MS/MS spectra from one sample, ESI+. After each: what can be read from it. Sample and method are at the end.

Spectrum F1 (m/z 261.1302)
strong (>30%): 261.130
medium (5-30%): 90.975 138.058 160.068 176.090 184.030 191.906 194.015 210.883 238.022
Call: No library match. Formula: undetermined. Elutes at 765 s.

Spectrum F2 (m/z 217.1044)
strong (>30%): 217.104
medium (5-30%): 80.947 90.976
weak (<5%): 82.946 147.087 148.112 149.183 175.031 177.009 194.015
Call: Likely inorganic or metal-containing ion. Elutes at 778 s.

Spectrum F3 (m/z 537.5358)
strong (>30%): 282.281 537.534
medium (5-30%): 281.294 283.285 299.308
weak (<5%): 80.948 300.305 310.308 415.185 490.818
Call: Ion formula probably C34H69N2O2+. A better scan would help confirm this. Elutes at 777 s.

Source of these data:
Organism: Mus musculus
Mass spectrometer: Bruker impact HD (Q-TOF)
Study design: Maternal and fetal metabolites of pregnant mice at embryonic day 16.5 were profiled by LC-MS.
This injection: time: embryonic day 16.5
Dataset: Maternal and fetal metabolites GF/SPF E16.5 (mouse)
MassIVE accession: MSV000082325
